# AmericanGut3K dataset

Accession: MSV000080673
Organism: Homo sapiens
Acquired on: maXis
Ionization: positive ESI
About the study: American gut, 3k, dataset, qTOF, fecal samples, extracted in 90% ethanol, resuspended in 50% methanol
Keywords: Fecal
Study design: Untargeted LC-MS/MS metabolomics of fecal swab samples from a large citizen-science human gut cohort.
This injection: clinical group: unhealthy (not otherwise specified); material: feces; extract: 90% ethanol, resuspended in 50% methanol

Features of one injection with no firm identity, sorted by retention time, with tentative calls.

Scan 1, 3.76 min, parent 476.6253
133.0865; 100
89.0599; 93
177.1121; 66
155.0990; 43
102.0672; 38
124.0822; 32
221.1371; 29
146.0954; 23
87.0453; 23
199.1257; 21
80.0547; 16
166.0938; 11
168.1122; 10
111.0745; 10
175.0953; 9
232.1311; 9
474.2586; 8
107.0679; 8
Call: Small ions: 133.0865 C6H13O3+, 89.0599 C4H9O2+. Possible markers: 133.0865 (polyethylene glycol unit), 89.0599 (polyethylene glycol unit).

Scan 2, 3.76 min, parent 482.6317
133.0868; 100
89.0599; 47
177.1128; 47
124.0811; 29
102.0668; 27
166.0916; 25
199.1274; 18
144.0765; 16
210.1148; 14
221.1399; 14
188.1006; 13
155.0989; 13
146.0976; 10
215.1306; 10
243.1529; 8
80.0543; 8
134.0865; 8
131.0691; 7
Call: Small ions: 144.0765 C5H10N3O2+, 89.0599 C4H9O2+. Possible markers: 89.0599 (polyethylene glycol unit).

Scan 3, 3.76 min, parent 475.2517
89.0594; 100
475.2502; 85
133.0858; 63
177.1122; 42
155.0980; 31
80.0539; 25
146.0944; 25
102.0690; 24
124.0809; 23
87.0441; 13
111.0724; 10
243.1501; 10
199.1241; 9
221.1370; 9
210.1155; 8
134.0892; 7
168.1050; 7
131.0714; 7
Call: Ion C21H40NaO10+, likely [M+Na]+ of C21H40O10; structure open. This ion alone may not settle the call.
Peak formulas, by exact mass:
- 87.0441 = C4H7O2+
- 89.0594 = C4H9O2+
- 133.0858 = C6H13O3+
- 177.1122 = C8H17O4+
- 475.2502 = precursor

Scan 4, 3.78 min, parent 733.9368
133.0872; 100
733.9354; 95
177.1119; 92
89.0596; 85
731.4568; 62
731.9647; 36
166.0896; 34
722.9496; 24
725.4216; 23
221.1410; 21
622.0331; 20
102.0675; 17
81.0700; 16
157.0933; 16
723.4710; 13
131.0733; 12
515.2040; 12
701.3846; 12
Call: Small ions: 89.0596 C4H9O2+, 81.0700 C6H9+. Possible markers: 89.0596 (polyethylene glycol unit).

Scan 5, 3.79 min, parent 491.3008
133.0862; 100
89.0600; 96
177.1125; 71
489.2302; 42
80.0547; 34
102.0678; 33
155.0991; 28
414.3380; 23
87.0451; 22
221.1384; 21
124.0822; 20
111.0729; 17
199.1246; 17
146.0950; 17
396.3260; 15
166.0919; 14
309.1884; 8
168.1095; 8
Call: Tentative composition C28H43O7+. This scan alone may not settle the call.
Peak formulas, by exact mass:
- 87.0451 = C4H7O2+

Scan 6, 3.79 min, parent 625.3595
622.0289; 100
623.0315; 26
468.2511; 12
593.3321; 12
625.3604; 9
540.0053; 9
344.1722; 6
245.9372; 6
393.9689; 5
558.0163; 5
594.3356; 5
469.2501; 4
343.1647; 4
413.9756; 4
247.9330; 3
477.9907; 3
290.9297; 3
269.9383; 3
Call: Ion formula C34H49N4O7+; adduct and structure open. This scan alone may not settle the call. Some main peaks are unassigned, so the spectrum may be mixed.

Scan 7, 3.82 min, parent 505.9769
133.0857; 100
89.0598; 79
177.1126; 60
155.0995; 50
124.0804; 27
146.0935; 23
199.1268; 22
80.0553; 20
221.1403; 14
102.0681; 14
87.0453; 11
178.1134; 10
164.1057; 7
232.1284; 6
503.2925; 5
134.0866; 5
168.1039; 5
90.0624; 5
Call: Small ions: 133.0857 C6H13O3+, 89.0598 C4H9O2+. Possible markers: 133.0857 (polyethylene glycol unit), 89.0598 (polyethylene glycol unit).

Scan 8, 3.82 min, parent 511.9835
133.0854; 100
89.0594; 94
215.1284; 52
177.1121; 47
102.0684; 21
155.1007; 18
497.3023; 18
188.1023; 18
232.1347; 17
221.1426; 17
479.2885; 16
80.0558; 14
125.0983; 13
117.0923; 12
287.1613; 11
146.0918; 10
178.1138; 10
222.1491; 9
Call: Small ions: 89.0594 C4H9O2+. Possible markers: 89.0594 (polyethylene glycol unit).

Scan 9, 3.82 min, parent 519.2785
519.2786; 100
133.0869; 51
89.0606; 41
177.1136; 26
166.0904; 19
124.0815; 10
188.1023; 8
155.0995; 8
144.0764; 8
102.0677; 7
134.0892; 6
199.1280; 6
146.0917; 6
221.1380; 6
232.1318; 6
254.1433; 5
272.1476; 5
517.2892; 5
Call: Tentative composition C25H43O11+. This scan alone may not settle the call.

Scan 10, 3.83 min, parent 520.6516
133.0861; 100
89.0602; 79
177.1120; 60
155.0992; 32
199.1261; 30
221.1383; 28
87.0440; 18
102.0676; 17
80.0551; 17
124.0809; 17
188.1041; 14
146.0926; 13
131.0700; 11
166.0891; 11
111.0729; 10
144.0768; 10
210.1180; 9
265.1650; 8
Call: Small ions: 146.0926 C5H12N3O2+, 144.0768 C5H10N3O2+, 133.0861 C6H13O3+, 131.0700 C6H11O3+, 89.0602 C4H9O2+, 87.0440 C4H7O2+. Possible markers: 133.0861 (polyethylene glycol unit), 89.0602 (polyethylene glycol unit).

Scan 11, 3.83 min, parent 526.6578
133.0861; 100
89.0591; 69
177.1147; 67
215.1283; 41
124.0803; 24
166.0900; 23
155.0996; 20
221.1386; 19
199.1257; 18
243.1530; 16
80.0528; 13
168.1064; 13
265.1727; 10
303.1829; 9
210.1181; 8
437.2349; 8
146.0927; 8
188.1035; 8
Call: Small ions: 146.0927 C5H12N3O2+, 133.0861 C6H13O3+. Possible markers: 133.0861 (polyethylene glycol unit).

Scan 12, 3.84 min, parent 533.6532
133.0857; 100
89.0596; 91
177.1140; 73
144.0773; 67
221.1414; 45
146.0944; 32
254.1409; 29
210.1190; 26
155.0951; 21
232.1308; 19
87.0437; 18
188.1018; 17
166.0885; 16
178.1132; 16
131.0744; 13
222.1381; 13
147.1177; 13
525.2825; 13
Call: Small ions: 144.0773 C5H10N3O2+, 133.0857 C6H13O3+, 89.0596 C4H9O2+, 87.0437 C4H7O2+. Possible markers: 133.0857 (polyethylene glycol unit), 89.0596 (polyethylene glycol unit).

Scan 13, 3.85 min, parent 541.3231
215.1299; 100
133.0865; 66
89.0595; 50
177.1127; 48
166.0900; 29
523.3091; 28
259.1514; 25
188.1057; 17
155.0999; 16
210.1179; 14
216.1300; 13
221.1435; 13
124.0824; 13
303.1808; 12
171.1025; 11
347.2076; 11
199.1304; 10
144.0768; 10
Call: Ion formula C25H49O12+; adduct and structure open. This scan alone may not settle the call.

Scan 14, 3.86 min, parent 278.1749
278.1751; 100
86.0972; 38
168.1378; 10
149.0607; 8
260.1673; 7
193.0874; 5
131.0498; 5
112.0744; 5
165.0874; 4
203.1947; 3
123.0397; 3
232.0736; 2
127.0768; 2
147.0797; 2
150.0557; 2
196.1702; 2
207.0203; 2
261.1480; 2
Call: Ion C16H24NO3+, likely [M+H]+ of C16H23NO3; structure open.
Candidates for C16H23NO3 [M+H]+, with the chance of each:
- O=C(CCCCc1ccc(O)c(O)c1)N1CCCCC1 (31%)
- none of these (69%)
Peak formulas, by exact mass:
- 86.0972 = C5H12N+ (loss of C11H12O3)
- 131.0498 = C9H7O+ (loss of C7H17NO2)
- 147.0797 = C10H11O+ (loss of C6H13NO2)
- 149.0607 = C9H9O2+ (loss of C7H15NO)
- 150.0557 = C8H8NO2+ (loss of C8H16O)
- 168.1378 = C10H18NO+ (loss of C6H6O2)
- 196.1702 = C12H22NO+ (loss of C4H2O2)
- 261.1480 = C16H21O3+ (loss of NH3)
- 278.1751 = precursor

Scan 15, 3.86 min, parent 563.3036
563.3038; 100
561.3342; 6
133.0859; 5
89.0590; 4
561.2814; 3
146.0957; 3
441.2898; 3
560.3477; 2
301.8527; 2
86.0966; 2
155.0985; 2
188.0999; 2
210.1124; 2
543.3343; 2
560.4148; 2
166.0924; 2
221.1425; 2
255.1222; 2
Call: Small ions: 133.0859 C6H13O3+, 86.0966 C5H12N+. Possible markers: 133.0859 (polyethylene glycol unit), 86.0966 (leucine or isoleucine immonium).

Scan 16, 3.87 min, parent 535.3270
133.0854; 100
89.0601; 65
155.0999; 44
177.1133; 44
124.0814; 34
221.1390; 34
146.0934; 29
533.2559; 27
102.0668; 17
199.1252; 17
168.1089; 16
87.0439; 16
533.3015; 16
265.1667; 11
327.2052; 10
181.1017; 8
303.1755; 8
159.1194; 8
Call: Tentative composition C30H47O8+. This scan alone may not settle the call.
Peak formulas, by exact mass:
- 87.0439 = C4H7O2+
- 181.1017 = C14H13+

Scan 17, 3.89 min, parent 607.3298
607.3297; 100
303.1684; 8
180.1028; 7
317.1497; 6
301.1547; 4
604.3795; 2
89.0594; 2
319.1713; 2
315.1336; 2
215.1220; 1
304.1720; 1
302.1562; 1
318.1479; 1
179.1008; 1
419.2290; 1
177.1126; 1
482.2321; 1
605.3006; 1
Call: Tentative composition C27H52NaO13+. This ion alone may not settle the call.

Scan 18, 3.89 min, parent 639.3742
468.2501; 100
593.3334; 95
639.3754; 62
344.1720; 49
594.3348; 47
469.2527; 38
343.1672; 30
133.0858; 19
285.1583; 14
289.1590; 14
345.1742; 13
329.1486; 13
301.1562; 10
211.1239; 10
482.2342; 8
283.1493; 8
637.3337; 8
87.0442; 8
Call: Ion C35H51N4O7+, likely [M+H]+ of C35H50N4O7; structure open. Likely class: Tetrapyrroles and derivatives.
Peak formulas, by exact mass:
- 87.0442 = C4H7O2+
- 211.1239 = C14H15N2+
- 289.1590 = C21H21O+
- 343.1672 = C22H21N3O+•
- 468.2501 = C26H34N3O5+ (loss of C9H17NO2)
- 593.3334 = C33H45N4O6+ (loss of C2H6O)
- 639.3754 = precursor

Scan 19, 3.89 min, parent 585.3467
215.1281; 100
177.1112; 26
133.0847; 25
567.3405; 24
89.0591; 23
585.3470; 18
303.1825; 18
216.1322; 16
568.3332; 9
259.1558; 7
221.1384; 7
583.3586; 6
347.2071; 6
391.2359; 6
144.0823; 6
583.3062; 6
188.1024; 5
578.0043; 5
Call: Ion C27H53O13+, likely [M+H]+ of C27H52O13; structure open. This scan alone may not settle the call.
Candidates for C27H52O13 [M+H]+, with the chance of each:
- C#CCOCCOCCOCCOCCOCCOCCOCCOCCOCCOCCOCCOCCO (35%)
- none of these (65%)
Peak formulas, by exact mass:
- 89.0591 = C4H9O2+
- 215.1281 = C11H19O4+
- 221.1384 = C10H21O5+
- 347.2071 = C17H31O7+
- 585.3470 = precursor

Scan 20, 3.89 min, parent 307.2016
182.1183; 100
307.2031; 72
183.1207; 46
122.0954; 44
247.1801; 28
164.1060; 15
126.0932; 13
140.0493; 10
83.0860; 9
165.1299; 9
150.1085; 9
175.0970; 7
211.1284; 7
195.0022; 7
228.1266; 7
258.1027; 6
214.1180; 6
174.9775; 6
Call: Tentative composition C17H27N2O3+.
Peak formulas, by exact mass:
- 83.0860 = C6H11+
- 140.0493 = C10H6N+ (loss of C7H21NO3)
- 182.1183 = C10H16NO2+ (loss of C7H11NO)
- 247.1801 = C15H23N2O+ (loss of C2H4O2)
- 307.2031 = precursor

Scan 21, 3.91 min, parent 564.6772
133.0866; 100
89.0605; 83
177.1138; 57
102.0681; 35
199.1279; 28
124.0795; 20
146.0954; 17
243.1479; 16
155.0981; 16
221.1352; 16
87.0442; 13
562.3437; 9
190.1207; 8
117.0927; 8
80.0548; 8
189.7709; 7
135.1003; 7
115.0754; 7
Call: Small ions: 115.0754 C6H11O2+, 87.0442 C4H7O2+.

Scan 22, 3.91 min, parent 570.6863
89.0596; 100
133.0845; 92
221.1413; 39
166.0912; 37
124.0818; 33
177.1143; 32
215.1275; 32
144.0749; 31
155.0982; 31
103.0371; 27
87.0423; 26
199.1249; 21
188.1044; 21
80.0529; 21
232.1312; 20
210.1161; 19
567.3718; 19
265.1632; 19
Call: Small ions: 89.0596 C4H9O2+. Possible markers: 89.0596 (polyethylene glycol unit).

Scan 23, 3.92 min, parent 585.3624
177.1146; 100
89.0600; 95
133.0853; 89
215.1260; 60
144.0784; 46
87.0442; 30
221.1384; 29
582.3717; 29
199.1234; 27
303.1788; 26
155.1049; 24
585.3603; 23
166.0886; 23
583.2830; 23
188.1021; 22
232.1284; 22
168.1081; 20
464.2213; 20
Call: Small ions: 89.0600 C4H9O2+, 87.0442 C4H7O2+. Possible markers: 89.0600 (polyethylene glycol unit).

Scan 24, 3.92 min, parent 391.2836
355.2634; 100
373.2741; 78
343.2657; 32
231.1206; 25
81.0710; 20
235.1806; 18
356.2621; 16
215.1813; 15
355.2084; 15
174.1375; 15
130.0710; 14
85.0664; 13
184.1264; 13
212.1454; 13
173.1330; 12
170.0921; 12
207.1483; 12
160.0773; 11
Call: Tentative composition C24H39O4+.

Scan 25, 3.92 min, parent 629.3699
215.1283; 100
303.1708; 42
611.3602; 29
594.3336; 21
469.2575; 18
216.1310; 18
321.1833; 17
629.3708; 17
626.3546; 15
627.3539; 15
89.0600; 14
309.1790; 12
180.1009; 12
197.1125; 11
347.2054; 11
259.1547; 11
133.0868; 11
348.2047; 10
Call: Tentative composition C37H49N4O5+.
Candidates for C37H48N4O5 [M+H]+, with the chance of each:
- CCOC(=O)CCC1C(C)C2=CC3=C(C)C(CC)C(=Cc4[nH]c(c(CC)c4C)C=c4[nH]c5c(c4C)C(O)C(C(=O)OC)C=5C1N2)N3 (6%)
- CCOC(=O)CCC1C2=C3c4[nH]c(c(C)c4C(O)C3C(=O)OC)C=c3[nH]c(c(C)c3CC)=CC3NC(=C(C)C3CC)C=C(N2)C1C (4%)
- CCOC(=O)CCC1C(C)C2=CC3=C(C)C(CC)C(C=c4[nH]c(c(CC)c4C)=Cc4[nH]c5c(c4C)C(O)C(C(=O)OC)=C5C1N2)N3 (4%)
- none of these (86%)
Peak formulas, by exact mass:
- 180.1009 = C8H12N4O+•
- 197.1125 = C6H17N2O5+
- 215.1283 = C11H19O4+
- 303.1708 = C17H23N2O3+
- 321.1833 = C20H23N3O+•
- 348.2047 = C19H28N2O4+•
- 469.2575 = C26H35N3O5+•
- 594.3336 = C37H44N3O4+ (loss of H2O + NH3)
- 611.3602 = C37H47N4O4+ (loss of H2O)
- 629.3708 = precursor
